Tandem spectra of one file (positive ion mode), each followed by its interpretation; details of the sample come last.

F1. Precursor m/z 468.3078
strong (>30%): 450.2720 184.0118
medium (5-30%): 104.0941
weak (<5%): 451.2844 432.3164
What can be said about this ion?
Ion formula C22H47NO7P+; adduct and structure open. Likely class: Glycerophospholipids. This scan alone may not settle the call. Estimated probability 0.94. Retention 6.0 min.

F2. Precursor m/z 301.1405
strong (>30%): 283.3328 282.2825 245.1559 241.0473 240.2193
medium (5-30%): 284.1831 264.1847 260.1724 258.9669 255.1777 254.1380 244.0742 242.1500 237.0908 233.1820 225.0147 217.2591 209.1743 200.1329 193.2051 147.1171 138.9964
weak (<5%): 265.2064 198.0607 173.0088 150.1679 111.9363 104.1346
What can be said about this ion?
Best ion formula, uncertain: C16H22NaO4+. Another ion of the same compound would help confirm this. Retention 6.3 min.

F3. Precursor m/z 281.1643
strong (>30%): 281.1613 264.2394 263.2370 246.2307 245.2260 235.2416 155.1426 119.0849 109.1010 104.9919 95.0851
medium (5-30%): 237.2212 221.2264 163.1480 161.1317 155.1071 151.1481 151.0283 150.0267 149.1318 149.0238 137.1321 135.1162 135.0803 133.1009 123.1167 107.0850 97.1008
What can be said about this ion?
By mass alone: 161.1317 C12H17+, 155.1426 C10H19O+, 151.1481 C11H19+, 149.1318 C11H17+, 137.1321 C10H17+, 135.1162 C10H15+, 135.0803 C9H11O+, 133.1009 C10H13+, 119.0849 C9H11+, 109.1010 C8H13+, 107.0850 C8H11+, 97.1008 C7H13+, 95.0851 C7H11+. No formula scored well. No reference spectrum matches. Retention 6.0 min.

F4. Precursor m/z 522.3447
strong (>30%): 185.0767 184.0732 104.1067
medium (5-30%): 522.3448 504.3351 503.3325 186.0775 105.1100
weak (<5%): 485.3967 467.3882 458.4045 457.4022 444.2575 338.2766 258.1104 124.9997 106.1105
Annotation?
Likely the lipid LPC 18:2 (C26H50NO7P, [M+H]+). The selected precursor is its M+2 isotope peak. Estimated probability 0.77. Retention 6.7 min.

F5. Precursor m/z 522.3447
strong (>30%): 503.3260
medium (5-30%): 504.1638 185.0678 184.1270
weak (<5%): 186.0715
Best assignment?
Ion formula C26H51NO7P+; adduct and structure open. The selected precursor is its M+2 isotope peak. Retention 6.7 min.

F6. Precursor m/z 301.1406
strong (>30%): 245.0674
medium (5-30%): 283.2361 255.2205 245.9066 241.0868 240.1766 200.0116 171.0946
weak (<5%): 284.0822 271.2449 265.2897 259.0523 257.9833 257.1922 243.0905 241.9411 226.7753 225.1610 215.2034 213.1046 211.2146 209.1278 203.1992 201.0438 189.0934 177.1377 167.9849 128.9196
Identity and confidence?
Best ion formula, uncertain: C16H22NaO4+. This scan alone may not settle the call. Retention 5.8 min.

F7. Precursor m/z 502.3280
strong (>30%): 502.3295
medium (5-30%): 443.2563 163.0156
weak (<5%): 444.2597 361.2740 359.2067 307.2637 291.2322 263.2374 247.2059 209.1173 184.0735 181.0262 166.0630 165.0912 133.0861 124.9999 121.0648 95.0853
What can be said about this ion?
Best ion formula, uncertain: C26H49NO6P+. Estimated probability 0.88. Retention 6.8 min.
Peak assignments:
- 502.3295 C26H49NO6P+ precursor
- 443.2563 C23H40O6P+ (C3H9N lost)
- 361.2740 C23H37O3+
- 291.2322 C19H31O2+
- 247.2059 C17H27O+
- 184.0735 C5H15NO4P+
- 181.0262 C5H10O5P+
- 165.0912 C10H13O2+
- 163.0156 C5H8O4P+
- 124.9999 C2H6O4P+
- 121.0648 C8H9O+

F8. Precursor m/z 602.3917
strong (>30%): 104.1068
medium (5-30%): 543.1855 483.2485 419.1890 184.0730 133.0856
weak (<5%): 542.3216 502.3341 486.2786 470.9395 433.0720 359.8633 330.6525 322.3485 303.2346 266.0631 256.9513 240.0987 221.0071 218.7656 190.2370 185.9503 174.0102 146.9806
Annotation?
By mass alone: 133.0856 C6H13O3+, 104.1068 C5H14NO+. Commonly read as 104.1068 (choline), though other structures fit. No formula scored well. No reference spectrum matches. Retention 6.6 min.

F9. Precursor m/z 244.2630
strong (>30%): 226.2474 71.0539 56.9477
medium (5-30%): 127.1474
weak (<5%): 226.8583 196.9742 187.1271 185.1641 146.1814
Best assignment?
Best ion formula, uncertain: C15H34NO+. Retention 6.1 min.

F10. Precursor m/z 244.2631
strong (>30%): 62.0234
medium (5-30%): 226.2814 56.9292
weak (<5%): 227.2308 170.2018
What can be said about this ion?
Best ion formula, uncertain: C15H34NO+. Some main peaks are unassigned, so the spectrum may be mixed. Retention 5.9 min.

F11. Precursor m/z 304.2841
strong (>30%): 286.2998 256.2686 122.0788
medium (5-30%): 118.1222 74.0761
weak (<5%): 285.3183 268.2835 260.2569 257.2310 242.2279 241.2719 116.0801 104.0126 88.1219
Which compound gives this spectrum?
Best ion formula, uncertain: C17H38NO3+. This scan alone may not settle the call. Some main peaks are unassigned, so the spectrum may be mixed. Retention 6.3 min.

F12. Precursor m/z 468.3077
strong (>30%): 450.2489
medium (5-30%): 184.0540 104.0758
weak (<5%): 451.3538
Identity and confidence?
Ion formula C22H47NO7P+; adduct and structure open. This scan alone may not settle the call. Some main peaks are unassigned, so the spectrum may be mixed. Retention 6.3 min.

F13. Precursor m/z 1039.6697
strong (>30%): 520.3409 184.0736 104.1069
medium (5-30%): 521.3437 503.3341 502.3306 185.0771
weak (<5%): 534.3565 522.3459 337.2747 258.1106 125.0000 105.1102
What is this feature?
Best ion formula, uncertain: C52H101N2O14P2+. Likely class: Glycerophospholipids. Estimated probability 0.84. Retention 6.7 min.
Peak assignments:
- 184.0736 C5H15NO4P+
- 104.1069 C5H14NO+

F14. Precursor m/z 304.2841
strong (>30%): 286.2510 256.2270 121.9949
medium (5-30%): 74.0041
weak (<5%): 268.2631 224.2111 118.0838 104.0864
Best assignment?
Best ion formula, uncertain: C17H38NO3+. Estimated probability 0.74. Retention 5.8 min.
Peak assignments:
- 256.2270 C15H30NO2+ (C2H8O lost)

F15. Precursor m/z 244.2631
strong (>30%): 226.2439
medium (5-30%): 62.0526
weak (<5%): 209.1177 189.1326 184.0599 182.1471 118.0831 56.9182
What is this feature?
Best ion formula, uncertain: C15H34NO+. Retention 6.4 min.

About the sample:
Species: Homo sapiens
Preparation in this study: Modified Folch chloroform/methanol extraction of 25 µL plasma; reversed-phase CSH C18 LC with positive ESI on an LTQ Orbitrap Velos; Agilent 6560 IM-QTOF also used.
Material: plasma
Extract: modified Folch chloroform/methanol
Method: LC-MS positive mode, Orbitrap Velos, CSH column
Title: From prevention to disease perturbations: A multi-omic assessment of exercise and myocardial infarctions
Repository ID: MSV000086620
